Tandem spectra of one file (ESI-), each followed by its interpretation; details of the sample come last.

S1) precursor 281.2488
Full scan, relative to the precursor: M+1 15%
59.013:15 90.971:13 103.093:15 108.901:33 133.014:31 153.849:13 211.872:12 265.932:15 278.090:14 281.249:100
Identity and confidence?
Tentative composition C18H33O2-. This scan alone may not settle the call. Some main peaks are unassigned, so the spectrum may be mixed. Eluted at 5.8 min. Energy setting: 35.

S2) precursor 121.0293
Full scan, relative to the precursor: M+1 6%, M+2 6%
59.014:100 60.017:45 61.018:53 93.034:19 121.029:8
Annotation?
C7H5O2-; most likely C7H6O2 as [M-H]-. No structure assigned. Eluted at 5.8 min. Energy setting: 35.

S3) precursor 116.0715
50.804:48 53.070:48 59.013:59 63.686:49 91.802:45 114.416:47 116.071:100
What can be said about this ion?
The ion is C5H10NO2-. This scan alone may not settle the call. Some main peaks are unassigned, so the spectrum may be mixed. Eluted at 5.8 min. Energy setting: 35.

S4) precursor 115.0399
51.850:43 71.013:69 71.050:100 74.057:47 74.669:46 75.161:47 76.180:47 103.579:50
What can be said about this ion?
Fragment formulas: 71.050 C4H7O-, 71.013 C3H3O2-. The ion is C5H7O3-. Some main peaks are unassigned, so the spectrum may be mixed. The spectrum may be mixed. Eluted at 5.8 min. Energy setting: 35.

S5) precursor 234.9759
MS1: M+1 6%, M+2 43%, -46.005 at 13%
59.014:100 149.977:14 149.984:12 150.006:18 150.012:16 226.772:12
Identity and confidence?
Tentative formulas, best first: C6H4ClN2O6-, score 0.22. Eluted at 5.8 min. Energy setting: 35.

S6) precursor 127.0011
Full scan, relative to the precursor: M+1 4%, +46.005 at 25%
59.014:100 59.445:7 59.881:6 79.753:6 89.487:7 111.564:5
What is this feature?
[M+Na-2H]- of C3H6O4; best candidate, uncertain: Glyceric acid, O=C(O)C(O)CO. Another ion of the same compound would help confirm this. Estimated probability 0.69. Eluted at 5.8 min. Energy setting: 35.

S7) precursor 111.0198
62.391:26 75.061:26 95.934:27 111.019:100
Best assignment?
Tentative composition C4H3N2O2-. This scan alone may not settle the call. The spectrum may be mixed. Eluted at 5.8 min. Energy setting: 35.

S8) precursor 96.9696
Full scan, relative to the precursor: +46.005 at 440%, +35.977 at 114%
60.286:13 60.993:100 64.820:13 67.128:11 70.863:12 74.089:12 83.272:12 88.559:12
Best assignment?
Tentative composition CH2ClO3-. This scan alone may not settle the call. Estimated probability 0.88. Eluted at 5.8 min. Energy setting: 35.
Structure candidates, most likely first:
- 0.20 Carbonic acid, O=C(O)O as [M+Cl]-
- 0.09 chloromethanetriol, OC(O)(O)Cl as [M-H]-
- 0.71 none of these

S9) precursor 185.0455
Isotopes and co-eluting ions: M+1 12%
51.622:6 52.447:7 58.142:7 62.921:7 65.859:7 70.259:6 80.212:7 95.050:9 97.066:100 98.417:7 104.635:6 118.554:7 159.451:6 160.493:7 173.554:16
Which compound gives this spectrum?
Fragments: 97.066 C6H9O-, 95.050 C6H7O-. C8H9O5-; most likely C8H10O5 as [M-H]-. No structure assigned. Estimated probability 0.88. Eluted at 5.8 min. Energy setting: 35.

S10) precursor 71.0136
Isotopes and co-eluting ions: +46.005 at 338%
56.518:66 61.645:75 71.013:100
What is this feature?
The ion is C3H3O2-. Possibly formed in the source. Some main peaks are unassigned, so the spectrum may be mixed. Eluted at 5.8 min. Energy setting: 35.

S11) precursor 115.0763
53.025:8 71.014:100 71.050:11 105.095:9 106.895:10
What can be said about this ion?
Main product ions: 71.050 C4H7O-, 71.014 C3H3O2-. Tentative composition C6H11O2-. Estimated probability 0.89. The spectrum may be mixed. Eluted at 5.8 min. Energy setting: 35.

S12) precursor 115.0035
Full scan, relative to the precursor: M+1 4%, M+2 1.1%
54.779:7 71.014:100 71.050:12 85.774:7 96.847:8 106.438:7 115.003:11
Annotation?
C4H3O4-; most likely C4H4O4 as [M-H]-. No structure assigned. This scan alone may not settle the call. Estimated probability 0.91. Eluted at 5.8 min. Energy setting: 35.
Structure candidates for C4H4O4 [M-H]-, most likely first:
- 0.29 Fumaric acid, O=C(O)C=CC(=O)O
- 0.07 2-oxooxetane-3-carboxylic acid, O=C(O)C1COC1=O
- 0.04 3-hydroxy-4-oxobut-2-enoic acid, O=CC(O)=CC(=O)O
- 0.60 none of these

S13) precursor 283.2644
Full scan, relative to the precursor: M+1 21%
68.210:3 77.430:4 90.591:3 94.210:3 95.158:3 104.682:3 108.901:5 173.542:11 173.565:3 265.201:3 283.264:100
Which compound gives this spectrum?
Tentative composition C18H35O2-. This scan alone may not settle the call. Eluted at 5.8 min. Energy setting: 35.

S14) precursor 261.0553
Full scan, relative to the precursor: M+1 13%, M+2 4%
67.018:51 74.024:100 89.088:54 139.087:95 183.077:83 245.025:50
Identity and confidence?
Tentative composition C9H13N2O5S-. This scan alone may not settle the call. Estimated probability 0.85. Eluted at 5.8 min. Energy setting: 35.

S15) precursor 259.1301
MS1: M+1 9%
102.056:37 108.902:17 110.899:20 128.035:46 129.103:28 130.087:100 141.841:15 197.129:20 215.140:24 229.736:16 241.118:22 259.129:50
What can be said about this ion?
Peaks explained: 130.087 C6H12NO2-, 128.035 C5H6NO3-. [M-H]- of C11H20N2O5; a weak lead is Leu-Glu, CC(C)CC(N)C(=O)NC(CCC(=O)O)C(=O)O or something close to it. Likely class: Carboxylic acids and derivatives. Estimated probability 0.67. Eluted at 5.8 min. Energy setting: 35.
Structure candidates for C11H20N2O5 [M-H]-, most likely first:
- 0.10 Leu-Glu, CC(C)CC(N)C(=O)NC(CCC(=O)O)C(=O)O
- 0.07 Isoleucylglutamate, CCC(C)C(N)C(=O)NC(CCC(=O)O)C(=O)O
- 0.83 none of these

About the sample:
Organism or sample type: Vibrio cholerae
MS platform: Thermo Fusion Orbitrap
Study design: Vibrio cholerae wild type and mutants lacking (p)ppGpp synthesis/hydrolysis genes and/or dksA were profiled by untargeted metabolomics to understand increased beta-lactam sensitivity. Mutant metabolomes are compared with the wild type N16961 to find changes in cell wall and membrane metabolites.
Sample metadata: strain: N16961 background; method: hilic neg; material: bacterial cells; factor: mutanat; sample source: Bacterial origin
Dataset: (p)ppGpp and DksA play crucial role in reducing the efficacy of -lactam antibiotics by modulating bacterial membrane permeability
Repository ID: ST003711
